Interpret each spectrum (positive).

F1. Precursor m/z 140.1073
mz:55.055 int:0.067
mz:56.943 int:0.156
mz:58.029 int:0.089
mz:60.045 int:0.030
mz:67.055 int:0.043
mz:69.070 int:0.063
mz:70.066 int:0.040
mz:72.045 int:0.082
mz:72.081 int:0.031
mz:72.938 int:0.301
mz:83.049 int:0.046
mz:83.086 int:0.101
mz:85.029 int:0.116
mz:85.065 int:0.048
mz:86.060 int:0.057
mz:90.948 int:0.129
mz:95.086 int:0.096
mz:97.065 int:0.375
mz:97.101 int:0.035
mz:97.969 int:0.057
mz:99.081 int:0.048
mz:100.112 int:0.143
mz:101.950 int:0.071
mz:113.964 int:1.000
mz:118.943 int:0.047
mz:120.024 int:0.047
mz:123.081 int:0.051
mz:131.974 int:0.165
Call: Tentative composition C8H14NO+. Much of the strong signal is not assigned to this ion. Eluted at 2.9 min.

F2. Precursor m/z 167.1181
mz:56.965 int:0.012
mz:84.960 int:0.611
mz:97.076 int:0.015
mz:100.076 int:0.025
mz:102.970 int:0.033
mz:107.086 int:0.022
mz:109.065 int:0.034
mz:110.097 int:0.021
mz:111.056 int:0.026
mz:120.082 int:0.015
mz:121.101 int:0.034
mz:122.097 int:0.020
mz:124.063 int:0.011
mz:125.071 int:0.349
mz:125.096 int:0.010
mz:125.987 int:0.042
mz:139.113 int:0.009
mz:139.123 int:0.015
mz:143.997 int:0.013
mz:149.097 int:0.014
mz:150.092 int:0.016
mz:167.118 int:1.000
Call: The ion is C9H15N2O+. Eluted at 2.7 min.

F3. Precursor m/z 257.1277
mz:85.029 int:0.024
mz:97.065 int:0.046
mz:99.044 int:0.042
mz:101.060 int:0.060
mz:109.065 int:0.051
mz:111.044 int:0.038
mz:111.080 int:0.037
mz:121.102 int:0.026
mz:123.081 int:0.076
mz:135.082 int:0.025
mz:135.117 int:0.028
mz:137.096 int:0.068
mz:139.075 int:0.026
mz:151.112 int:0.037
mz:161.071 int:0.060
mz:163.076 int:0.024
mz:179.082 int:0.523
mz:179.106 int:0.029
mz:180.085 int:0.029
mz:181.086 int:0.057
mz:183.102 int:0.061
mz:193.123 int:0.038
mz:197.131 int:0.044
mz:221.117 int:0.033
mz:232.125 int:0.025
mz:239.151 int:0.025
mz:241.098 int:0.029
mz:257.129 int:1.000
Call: Tentative composition C15H17N2O2+. Eluted at 3.1 min.
Assigned peaks: 85.029 C4H5O2+; 97.065 C6H9O+; 99.044 C5H7O2+; 101.060 C5H9O2+; 109.065 C7H9O+; 111.044 C6H7O2+; 111.080 C7H11O+; 121.102 C9H13+; 123.081 C8H11O+; 135.082 C9H11O+; 137.096 C9H13O+; 139.075 C8H11O2+; 161.071 C9H9N2O+ loss of C6H8O; 163.076 C10H11O2+ loss of C5H6N2; 179.082 C9H11N2O2+ loss of C6H6; 179.106 C11H15O2+ loss of C4H2N2; 241.098 C14H13N2O2+ loss of CH4; 257.129 precursor

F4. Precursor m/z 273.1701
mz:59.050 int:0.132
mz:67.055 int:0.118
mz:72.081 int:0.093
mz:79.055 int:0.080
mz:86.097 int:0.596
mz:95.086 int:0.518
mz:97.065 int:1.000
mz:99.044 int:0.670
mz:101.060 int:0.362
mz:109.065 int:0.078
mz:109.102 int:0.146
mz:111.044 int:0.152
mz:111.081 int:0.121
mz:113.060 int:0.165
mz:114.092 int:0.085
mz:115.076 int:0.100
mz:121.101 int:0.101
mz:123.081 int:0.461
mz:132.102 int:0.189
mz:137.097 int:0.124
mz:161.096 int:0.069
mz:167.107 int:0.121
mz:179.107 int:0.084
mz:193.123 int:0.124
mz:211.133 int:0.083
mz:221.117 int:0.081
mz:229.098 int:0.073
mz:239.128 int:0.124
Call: Small ions: 137.097 C9H13O+, 123.081 C8H11O+, 121.101 C9H13+, 115.076 C6H11O2+, 114.092 C6H12NO+, 113.060 C6H9O2+, 111.081 C7H11O+, 111.044 C6H7O2+, 109.102 C8H13+, 109.065 C7H9O+, 101.060 C5H9O2+, 99.044 C5H7O2+, 97.065 C6H9O+, 95.086 C7H11+, 86.097 C5H12N+, 79.055 C6H7+, 72.081 C4H10N+, 67.055 C5H7+, 59.050 C3H7O+. Possible markers: 86.097 (leucine or isoleucine immonium). Eluted at 3.2 min.

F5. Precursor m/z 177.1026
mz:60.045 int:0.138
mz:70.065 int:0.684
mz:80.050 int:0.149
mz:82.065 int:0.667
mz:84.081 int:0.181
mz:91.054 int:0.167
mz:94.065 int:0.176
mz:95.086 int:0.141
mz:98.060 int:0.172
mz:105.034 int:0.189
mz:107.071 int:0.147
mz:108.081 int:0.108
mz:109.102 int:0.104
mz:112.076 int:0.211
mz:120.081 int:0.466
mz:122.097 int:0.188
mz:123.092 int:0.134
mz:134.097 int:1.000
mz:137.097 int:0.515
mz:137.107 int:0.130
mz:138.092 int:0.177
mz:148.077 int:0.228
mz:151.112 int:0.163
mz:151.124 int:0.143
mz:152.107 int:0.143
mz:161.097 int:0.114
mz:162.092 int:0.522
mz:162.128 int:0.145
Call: Tentative composition C10H13N2O+. Eluted at 2.9 min.
Candidates for C10H14N2O2 [M+H-H2O]+, with the chance of each: O=C1C2CCCN2C(=O)C2CCCN12 0.14; none of these 0.86
Assigned peaks: 60.045 C2H6NO+; 70.065 C4H8N+; 80.050 C5H6N+ loss of C5H7NO; 82.065 C5H8N+ loss of C5H5NO; 84.081 C5H10N+ loss of C5H3NO; 91.054 C7H7+ loss of C3H6N2O; 94.065 C6H8N+ loss of C4H5NO; 95.086 C7H11+ loss of C3H2N2O; 98.060 C5H8NO+ loss of C5H5N; 105.034 C7H5O+ loss of C3H8N2; 108.081 C7H10N+ loss of C3H3NO; 109.102 C8H13+ loss of C2N2O; 112.076 C6H10NO+ loss of C4H3N; 120.081 C8H10N+ loss of C2H3NO; 122.097 C8H12N+ loss of C2HNO; 123.092 C7H11N2+ loss of C3H2O; 134.097 C9H12N+ loss of HNCO; 137.097 C9H13O+ loss of CN2; 138.092 C8H12NO+ loss of C2HN; 148.077 C9H10NO+ loss of CH3N

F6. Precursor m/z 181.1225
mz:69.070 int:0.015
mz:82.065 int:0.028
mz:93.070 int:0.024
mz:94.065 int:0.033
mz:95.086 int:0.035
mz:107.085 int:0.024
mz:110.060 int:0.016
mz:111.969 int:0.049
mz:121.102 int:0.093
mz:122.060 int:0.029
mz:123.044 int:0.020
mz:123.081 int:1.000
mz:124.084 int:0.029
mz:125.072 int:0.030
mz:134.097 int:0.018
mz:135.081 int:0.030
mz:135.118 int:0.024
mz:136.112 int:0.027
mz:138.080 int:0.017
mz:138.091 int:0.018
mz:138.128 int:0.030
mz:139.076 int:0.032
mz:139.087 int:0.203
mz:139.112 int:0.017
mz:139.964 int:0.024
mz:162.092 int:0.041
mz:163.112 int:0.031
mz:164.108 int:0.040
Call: The ion is C11H17O2+. This scan alone may not settle the call. Eluted at 3.1 min.
Assigned peaks: 121.102 C9H13+ loss of C2H4O2; 123.081 C8H11O+ loss of C3H6O

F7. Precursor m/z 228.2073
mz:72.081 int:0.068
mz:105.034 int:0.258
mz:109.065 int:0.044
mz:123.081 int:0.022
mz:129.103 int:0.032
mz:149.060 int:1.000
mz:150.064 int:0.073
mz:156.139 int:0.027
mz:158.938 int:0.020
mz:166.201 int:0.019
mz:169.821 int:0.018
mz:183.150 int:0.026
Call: Tentative composition C12H26N3O+. This scan alone may not settle the call. Much of the strong signal is not assigned to this ion. Eluted at 3.2 min.

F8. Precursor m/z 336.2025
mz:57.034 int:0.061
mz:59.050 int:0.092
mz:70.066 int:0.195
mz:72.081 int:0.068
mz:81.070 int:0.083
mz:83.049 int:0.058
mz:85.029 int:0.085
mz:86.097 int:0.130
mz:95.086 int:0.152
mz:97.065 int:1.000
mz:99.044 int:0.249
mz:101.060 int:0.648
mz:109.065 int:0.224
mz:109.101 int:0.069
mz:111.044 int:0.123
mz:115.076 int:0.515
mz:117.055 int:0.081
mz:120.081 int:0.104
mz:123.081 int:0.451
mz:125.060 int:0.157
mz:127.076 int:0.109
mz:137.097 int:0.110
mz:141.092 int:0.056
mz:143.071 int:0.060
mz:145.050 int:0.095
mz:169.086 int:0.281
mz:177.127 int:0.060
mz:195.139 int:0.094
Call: C15H30NO7+; most likely C15H26O7 as [M+NH4]+. No structure assigned. Eluted at 2.7 min.
Assigned peaks: 57.034 C3H5O+; 59.050 C3H7O+; 81.070 C6H9+; 83.049 C5H7O+; 85.029 C4H5O2+; 95.086 C7H11+; 97.065 C6H9O+; 99.044 C5H7O2+; 101.060 C5H9O2+; 109.065 C7H9O+; 109.101 C8H13+; 111.044 C6H7O2+; 115.076 C6H11O2+; 117.055 C5H9O3+; 123.081 C8H11O+; 125.060 C7H9O2+; 127.076 C7H11O2+; 137.097 C9H13O+; 141.092 C8H13O2+; 143.071 C7H11O3+; 145.050 C6H9O4+; 169.086 C9H13O3+; 195.139 C12H19O2+

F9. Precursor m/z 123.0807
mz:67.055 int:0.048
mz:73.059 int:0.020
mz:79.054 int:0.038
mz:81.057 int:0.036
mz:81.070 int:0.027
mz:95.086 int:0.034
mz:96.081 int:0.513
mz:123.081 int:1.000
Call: C8H11O+; most likely C8H10O as [M+H]+. No structure assigned. Eluted at 3.0 min.

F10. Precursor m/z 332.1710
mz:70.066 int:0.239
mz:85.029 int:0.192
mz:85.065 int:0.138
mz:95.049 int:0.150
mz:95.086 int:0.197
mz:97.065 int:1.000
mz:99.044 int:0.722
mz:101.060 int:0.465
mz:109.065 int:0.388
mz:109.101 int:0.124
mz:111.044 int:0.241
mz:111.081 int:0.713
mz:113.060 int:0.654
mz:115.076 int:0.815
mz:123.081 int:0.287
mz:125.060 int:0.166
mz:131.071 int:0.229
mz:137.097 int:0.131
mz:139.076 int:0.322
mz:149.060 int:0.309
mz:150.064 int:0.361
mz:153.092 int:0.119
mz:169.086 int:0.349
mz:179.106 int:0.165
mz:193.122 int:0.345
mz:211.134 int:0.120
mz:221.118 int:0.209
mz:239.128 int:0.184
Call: Tentative composition C15H26NO7+. Eluted at 3.1 min.
Assigned peaks: 85.029 C4H5O2+; 85.065 C5H9O+; 95.049 C6H7O+; 95.086 C7H11+; 97.065 C6H9O+; 99.044 C5H7O2+; 101.060 C5H9O2+; 109.065 C7H9O+; 109.101 C8H13+; 111.044 C6H7O2+; 111.081 C7H11O+; 113.060 C6H9O2+; 115.076 C6H11O2+; 123.081 C8H11O+; 125.060 C7H9O2+; 131.071 C6H11O3+; 137.097 C9H13O+; 139.076 C8H11O2+; 149.060 C9H9O2+; 153.092 C9H13O2+; 169.086 C9H13O3+; 179.106 C11H15O2+; 193.122 C12H17O2+; 211.134 C12H19O3+; 221.118 C13H17O3+; 239.128 C13H19O4+ loss of C2H7NO3

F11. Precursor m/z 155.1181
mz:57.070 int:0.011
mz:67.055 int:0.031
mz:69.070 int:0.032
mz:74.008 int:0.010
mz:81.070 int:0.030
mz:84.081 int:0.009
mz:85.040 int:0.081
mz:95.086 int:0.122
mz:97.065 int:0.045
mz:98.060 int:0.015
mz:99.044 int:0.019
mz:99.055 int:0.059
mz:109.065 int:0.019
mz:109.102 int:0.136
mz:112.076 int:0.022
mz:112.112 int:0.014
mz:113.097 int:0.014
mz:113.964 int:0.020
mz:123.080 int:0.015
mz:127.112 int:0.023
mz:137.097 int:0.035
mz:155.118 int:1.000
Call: C8H15N2O+; most likely C8H14N2O as [M+H]+. No structure assigned. Eluted at 3.0 min.
Candidates for C8H14N2O [M+H]+, with the chance of each: 4-pentyl-1,3-dihydroimidazol-2-one, CCCCCc1c[nH]c(=O)[nH]1 0.13; none of these 0.87
Assigned peaks: 57.070 C4H9+ loss of C4H6N2O; 67.055 C5H7+ loss of C3H8N2O; 69.070 C5H9+ loss of C3H6N2O; 81.070 C6H9+ loss of C2H6N2O; 84.081 C5H10N+ loss of C3H5NO; 85.040 C3H5N2O+ loss of C5H10; 95.086 C7H11+ loss of CH4N2O; 97.065 C6H9O+ loss of C2H6N2; 98.060 C5H8NO+ loss of C3H7N; 99.055 C4H7N2O+ loss of C4H8; 109.065 C7H9O+ loss of CH6N2; 112.076 C6H10NO+ loss of C2H5N; 112.112 C7H14N+ loss of HNCO; 113.097 C7H13O+ loss of CH2N2; 155.118 precursor

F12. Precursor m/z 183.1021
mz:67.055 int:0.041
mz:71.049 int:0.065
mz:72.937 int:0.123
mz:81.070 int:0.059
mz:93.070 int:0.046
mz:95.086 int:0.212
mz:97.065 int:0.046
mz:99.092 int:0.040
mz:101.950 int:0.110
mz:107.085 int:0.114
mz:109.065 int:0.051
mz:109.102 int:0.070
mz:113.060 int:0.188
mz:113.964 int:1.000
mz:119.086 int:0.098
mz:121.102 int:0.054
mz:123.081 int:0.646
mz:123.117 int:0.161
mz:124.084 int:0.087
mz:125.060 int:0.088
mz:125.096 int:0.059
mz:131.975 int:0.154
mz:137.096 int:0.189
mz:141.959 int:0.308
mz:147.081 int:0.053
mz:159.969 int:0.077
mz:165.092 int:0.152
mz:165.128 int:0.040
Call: C10H15O3+; most likely C10H14O3 as [M+H]+. No structure assigned. Eluted at 2.8 min.

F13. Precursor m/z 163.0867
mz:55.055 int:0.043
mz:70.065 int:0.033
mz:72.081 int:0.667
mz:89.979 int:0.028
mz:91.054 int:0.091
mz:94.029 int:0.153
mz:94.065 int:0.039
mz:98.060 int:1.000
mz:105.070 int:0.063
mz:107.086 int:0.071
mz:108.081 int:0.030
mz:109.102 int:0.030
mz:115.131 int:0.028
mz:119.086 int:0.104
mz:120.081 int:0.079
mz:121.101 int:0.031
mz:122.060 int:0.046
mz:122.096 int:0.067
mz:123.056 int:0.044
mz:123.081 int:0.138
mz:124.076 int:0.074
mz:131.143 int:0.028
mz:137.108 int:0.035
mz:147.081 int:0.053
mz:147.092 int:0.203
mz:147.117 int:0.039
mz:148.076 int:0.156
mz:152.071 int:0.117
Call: Tentative composition C9H11N2O+. Eluted at 3.0 min.
Assigned peaks: 55.055 C4H7+; 91.054 C7H7+ loss of C2H4N2O; 94.029 C5H4NO+ loss of C4H7N; 98.060 C5H8NO+ loss of C4H3N; 105.070 C8H9+ loss of CH2N2O; 107.086 C8H11+ loss of CN2O; 120.081 C8H10N+ loss of HNCO; 122.060 C7H8NO+ loss of C2H3N; 123.056 C6H7N2O+ loss of C3H4; 123.081 C8H11O+ loss of CN2; 124.076 C7H10NO+ loss of C2HN

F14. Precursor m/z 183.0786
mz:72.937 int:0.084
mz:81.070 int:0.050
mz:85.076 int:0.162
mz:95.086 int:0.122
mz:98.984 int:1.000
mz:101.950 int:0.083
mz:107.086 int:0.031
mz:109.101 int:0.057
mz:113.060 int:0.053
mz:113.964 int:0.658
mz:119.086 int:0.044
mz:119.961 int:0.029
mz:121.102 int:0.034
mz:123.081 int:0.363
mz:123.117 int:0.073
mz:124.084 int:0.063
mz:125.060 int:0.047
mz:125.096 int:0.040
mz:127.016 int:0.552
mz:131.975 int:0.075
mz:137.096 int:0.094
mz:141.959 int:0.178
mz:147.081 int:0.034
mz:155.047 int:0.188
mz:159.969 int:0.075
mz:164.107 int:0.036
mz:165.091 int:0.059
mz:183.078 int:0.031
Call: [M+H]+ of C6H15O4P; probably Triethyl phosphate, CCOP(=O)(OCC)OCC or a near isomer. Eluted at 3.1 min.
Candidates for C6H15O4P [M+H]+, with the chance of each: Triethyl phosphate, CCOP(=O)(OCC)OCC 0.48; none of these 0.52
Assigned peaks: 81.070 C6H9+; 98.984 H4O4P+ loss of C6H12; 127.016 C2H8O4P+ loss of C4H8; 155.047 C4H12O4P+ loss of C2H4; 183.078 precursor

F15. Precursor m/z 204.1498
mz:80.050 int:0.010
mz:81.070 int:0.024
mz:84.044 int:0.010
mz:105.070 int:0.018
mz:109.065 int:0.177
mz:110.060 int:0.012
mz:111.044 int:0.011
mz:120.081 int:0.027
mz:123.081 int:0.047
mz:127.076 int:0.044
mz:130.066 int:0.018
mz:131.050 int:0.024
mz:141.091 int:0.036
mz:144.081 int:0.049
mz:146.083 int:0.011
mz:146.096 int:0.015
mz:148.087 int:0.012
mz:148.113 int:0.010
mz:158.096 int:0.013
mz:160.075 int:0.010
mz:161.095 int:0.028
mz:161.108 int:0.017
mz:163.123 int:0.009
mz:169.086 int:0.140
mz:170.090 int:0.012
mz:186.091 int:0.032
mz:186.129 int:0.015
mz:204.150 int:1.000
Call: Small ions: 161.108 C10H13N2+, 148.087 C8H10N3+, 144.081 C10H10N+, 130.066 C9H8N+, 120.081 C8H10N+, 105.070 C8H9+, 81.070 C6H9+, 80.050 C5H6N+. Possible markers: 120.081 (phenylalanine immonium). Eluted at 3.0 min.

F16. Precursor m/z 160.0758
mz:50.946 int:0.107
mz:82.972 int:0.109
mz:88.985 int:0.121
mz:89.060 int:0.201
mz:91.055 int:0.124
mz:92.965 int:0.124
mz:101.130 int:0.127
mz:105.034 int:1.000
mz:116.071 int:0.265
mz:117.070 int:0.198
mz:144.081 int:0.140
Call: Tentative composition C10H10NO+. Eluted at 2.9 min.
Assigned peaks: 91.055 C7H7+ loss of C3H3NO; 105.034 C7H5O+ loss of C3H5N; 117.070 C9H9+ loss of HNCO

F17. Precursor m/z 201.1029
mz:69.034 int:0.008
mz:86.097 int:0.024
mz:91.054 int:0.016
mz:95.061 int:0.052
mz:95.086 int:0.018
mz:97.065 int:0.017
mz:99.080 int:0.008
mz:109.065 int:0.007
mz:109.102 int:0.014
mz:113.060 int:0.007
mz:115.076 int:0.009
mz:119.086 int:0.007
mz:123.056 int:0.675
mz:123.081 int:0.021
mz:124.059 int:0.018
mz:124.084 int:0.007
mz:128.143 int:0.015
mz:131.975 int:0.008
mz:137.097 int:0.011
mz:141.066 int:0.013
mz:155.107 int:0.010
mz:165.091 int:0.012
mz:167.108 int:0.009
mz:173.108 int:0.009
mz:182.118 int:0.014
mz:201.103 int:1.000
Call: C12H13N2O+; most likely C12H12N2O as [M+H]+. No structure assigned. Eluted at 3.1 min.
Assigned peaks: 95.061 C5H7N2+; 123.056 C6H7N2O+ loss of C6H6; 201.103 precursor

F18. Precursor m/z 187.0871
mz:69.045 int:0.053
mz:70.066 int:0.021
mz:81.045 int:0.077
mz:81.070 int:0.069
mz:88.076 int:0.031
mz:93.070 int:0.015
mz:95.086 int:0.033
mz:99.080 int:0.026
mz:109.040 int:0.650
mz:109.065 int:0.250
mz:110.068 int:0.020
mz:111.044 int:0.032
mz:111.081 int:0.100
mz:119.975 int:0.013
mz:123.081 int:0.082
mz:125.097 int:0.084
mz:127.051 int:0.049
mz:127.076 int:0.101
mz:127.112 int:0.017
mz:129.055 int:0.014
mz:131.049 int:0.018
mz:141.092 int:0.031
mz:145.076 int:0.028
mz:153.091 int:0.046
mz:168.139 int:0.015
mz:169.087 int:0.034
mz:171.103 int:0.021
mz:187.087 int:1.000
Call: C11H11N2O+; most likely C11H10N2O as [M+H]+. No structure assigned. Eluted at 2.8 min.
Assigned peaks: 69.045 C3H5N2+; 81.045 C4H5N2+; 109.040 C5H5N2O+ loss of C6H6; 109.065 C7H9O+ loss of C4H2N2; 145.076 C9H9N2+ loss of C2H2O; 187.087 precursor

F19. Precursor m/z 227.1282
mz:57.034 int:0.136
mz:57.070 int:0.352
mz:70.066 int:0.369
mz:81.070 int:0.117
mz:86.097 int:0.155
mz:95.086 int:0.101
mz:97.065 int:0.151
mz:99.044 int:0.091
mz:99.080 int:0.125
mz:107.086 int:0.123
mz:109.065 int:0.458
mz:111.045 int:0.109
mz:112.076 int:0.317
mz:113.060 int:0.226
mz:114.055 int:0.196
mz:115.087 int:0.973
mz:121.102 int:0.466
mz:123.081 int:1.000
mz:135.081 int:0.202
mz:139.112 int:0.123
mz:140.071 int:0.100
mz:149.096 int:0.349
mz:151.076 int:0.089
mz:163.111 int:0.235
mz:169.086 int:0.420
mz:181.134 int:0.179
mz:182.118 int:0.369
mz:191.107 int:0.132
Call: Precursor loses 2 H2O to 191.107, CH2O2 + H2O to 163.111, C5H8O4 to 95.086, C6H10O4 to 81.070. Small ions: 151.076 C9H11O2+, 149.096 C10H13O+, 139.112 C9H15O+, 135.081 C9H11O+, 123.081 C8H11O+, 121.102 C9H13+, 113.060 C6H9O2+, 111.045 C6H7O2+, 109.065 C7H9O+, 107.086 C8H11+, 99.080 C6H11O+, 99.044 C5H7O2+, 97.065 C6H9O+, 95.086 C7H11+, 86.097 C5H12N+, 81.070 C6H9+, 70.066 C4H8N+, 57.070 C4H9+, 57.034 C3H5O+. Possible markers: 86.097 (leucine or isoleucine immonium), 70.066 (proline immonium). Eluted at 3.0 min.

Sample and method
Source: Homo sapiens
Acquired on: Q Exactive
Preparation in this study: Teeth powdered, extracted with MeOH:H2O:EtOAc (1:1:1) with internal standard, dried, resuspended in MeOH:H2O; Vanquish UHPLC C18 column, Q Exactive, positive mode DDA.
Material: tooth crown (enamel and dentin)
Treatment: hydrogen peroxide bleaching
Method: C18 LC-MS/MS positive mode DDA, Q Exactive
Dataset: phase 3 300 human teeth samples
Accession: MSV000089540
